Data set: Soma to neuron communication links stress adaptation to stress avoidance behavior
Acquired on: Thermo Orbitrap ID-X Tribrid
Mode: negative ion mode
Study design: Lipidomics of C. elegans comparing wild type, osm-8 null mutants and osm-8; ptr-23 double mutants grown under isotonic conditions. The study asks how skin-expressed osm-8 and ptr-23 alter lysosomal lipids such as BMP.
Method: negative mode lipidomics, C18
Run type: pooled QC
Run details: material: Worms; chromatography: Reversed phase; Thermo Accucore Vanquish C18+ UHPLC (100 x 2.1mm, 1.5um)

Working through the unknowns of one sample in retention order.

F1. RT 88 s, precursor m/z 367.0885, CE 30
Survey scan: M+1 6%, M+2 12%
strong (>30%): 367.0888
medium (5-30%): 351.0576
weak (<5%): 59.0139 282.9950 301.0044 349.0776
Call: Reads as metal adduct ion. Estimated probability 0.60.

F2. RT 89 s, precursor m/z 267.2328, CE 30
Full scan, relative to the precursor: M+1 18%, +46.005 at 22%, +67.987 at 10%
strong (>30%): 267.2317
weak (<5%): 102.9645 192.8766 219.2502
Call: The ion is C17H31O2-. This scan alone may not settle the call.

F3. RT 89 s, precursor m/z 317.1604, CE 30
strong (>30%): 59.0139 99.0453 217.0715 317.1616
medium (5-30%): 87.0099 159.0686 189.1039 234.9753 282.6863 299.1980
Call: Tentative composition C15H25O7-. This scan alone may not settle the call. Estimated probability 0.82. The spectrum may be mixed.
Fragment ions: m/z 59.0139 C2H3O2-; m/z 99.0453 C5H7O2-; m/z 217.0715 C9H13O6-; m/z 317.1616 precursor

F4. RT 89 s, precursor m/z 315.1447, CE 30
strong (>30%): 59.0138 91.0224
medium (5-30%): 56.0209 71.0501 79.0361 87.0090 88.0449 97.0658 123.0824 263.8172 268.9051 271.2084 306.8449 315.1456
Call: Tentative composition C15H23O7-. This scan alone may not settle the call. Estimated probability 0.84. The spectrum may be mixed.
Fragment ions: m/z 59.0138 C2H3O2-; m/z 71.0501 C4H7O-; m/z 87.0090 C3H3O3-; m/z 97.0658 C6H9O-; m/z 123.0824 C8H11O-; m/z 315.1456 precursor

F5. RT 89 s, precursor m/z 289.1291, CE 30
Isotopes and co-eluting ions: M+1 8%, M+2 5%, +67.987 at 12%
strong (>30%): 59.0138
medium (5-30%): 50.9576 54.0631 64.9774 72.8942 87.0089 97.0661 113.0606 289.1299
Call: Tentative composition C13H21O7-. Estimated probability 0.77.
Fragment ions: m/z 59.0138 C2H3O2-; m/z 87.0089 C3H3O3-; m/z 97.0661 C6H9O-; m/z 113.0606 C6H9O2-; m/z 289.1299 precursor

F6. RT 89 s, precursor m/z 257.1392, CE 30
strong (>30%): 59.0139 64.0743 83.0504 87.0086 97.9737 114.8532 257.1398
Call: Tentative composition C13H21O5-. Estimated probability 0.65. The spectrum may be mixed.
Fragment ions: m/z 59.0139 C2H3O2-; m/z 83.0504 C5H7O-; m/z 87.0086 C3H3O3-; m/z 257.1398 precursor

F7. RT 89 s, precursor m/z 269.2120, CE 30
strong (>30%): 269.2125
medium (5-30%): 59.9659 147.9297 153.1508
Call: Tentative composition C16H29O3-. This scan alone may not settle the call. The spectrum may be mixed.

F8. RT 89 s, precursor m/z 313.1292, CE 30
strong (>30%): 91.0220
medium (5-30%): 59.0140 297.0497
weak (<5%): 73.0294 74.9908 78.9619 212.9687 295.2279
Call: Tentative composition C15H21O7-. Another ion of the same compound would help confirm this. Much of the strong signal is not assigned to this ion. The spectrum may be mixed.

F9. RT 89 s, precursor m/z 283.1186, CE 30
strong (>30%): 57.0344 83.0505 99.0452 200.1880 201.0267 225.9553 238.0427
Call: Tentative composition C14H19O6-. This scan alone may not settle the call. The spectrum may be mixed.

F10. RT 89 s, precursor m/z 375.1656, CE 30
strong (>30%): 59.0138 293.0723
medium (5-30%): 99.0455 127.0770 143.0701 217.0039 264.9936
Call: Tentative composition C17H27O9-. Estimated probability 0.89. The spectrum may be mixed.
Fragment ions: m/z 59.0138 C2H3O2-; m/z 99.0455 C5H7O2-; m/z 127.0770 C7H11O2-

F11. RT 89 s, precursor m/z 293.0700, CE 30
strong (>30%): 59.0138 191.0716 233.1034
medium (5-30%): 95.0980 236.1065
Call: Candidate ion formulas, none certain: C11H17O7S-, score 0.63. The first would be C11H18O7S as [M-H]-. Assuming C11H17O7S-: assigned ions: 233.1034 C10H17O6-, 191.0716 C11H11O3-, 59.0138 C2H3O2-. The spectrum may be mixed.

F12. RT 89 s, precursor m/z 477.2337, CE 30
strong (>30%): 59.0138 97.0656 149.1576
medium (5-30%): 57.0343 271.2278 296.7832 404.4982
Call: Tentative composition C22H37O11-. Estimated probability 0.57. The spectrum may be mixed.
Fragment ions: m/z 57.0343 C3H5O-; m/z 59.0138 C2H3O2-; m/z 97.0656 C6H9O-; m/z 271.2278 C16H31O3-

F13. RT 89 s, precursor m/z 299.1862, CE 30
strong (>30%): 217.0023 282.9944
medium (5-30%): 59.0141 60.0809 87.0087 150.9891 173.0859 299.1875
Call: The ion is C16H27O5-. Another ion of the same compound would help confirm this. The spectrum may be mixed.

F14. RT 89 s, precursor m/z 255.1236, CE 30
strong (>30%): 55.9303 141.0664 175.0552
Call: Tentative composition C13H19O5-. The spectrum may be mixed.

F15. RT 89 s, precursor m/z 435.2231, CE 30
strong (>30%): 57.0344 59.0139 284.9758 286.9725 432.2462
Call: Tentative composition C20H35O10-. This scan alone may not settle the call. Much of the strong signal is not assigned to this ion. The spectrum may be mixed.

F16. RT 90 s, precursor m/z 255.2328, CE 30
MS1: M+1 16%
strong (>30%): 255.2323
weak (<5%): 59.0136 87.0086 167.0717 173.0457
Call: Tentative composition C16H31O2-.

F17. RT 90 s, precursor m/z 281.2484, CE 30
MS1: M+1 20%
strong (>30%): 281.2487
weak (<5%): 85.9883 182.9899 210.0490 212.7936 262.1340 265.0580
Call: Tentative composition C18H33O2-.

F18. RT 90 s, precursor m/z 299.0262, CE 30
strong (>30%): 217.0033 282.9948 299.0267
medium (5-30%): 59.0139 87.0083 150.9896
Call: Unknown. The spectrum may be mixed.

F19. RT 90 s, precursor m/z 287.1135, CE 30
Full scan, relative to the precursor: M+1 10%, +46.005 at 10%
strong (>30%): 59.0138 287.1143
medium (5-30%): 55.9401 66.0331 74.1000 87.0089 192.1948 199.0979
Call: Tentative composition C13H19O7-. Estimated probability 0.62.
Fragment ions: m/z 59.0138 C2H3O2-; m/z 87.0089 C3H3O3-; m/z 199.0979 C10H15O4-; m/z 287.1143 precursor

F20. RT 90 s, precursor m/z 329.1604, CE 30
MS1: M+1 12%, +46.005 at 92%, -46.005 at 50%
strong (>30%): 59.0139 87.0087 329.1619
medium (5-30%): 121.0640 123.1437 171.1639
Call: Tentative composition C16H25O7-. Estimated probability 0.68.
Fragment ions: m/z 59.0139 C2H3O2-; m/z 87.0087 C3H3O3-; m/z 329.1619 precursor

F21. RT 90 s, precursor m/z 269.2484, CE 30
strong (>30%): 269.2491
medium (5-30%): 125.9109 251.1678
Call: Tentative composition C17H33O2-. This scan alone may not settle the call. The spectrum may be mixed.

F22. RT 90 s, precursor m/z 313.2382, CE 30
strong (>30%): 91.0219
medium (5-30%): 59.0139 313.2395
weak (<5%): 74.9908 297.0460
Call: Tentative composition C18H33O4-. This scan alone may not settle the call. Much of the strong signal is not assigned to this ion. The spectrum may be mixed.

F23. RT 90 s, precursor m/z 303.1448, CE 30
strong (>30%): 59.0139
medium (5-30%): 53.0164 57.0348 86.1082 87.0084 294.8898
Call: Tentative composition C14H23O7-. Estimated probability 0.87. The spectrum may be mixed.
Fragment ions: m/z 57.0348 C3H5O-; m/z 59.0139 C2H3O2-; m/z 87.0084 C3H3O3-

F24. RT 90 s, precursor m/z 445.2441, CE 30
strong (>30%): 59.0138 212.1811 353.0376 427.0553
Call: Tentative composition C22H37O9-. Another ion of the same compound would help confirm this. Much of the strong signal is not assigned to this ion. The spectrum may be mixed.

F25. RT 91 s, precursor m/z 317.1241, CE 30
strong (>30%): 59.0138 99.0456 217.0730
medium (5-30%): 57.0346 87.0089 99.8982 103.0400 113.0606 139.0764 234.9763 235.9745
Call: The ion is C14H21O8-. This scan alone may not settle the call. Estimated probability 0.93. The spectrum may be mixed.
Fragment ions: m/z 57.0346 C3H5O-; m/z 59.0138 C2H3O2-; m/z 87.0089 C3H3O3-; m/z 99.0456 C5H7O2-; m/z 103.0400 C4H7O3-; m/z 113.0606 C6H9O2-; m/z 139.0764 C8H11O2-
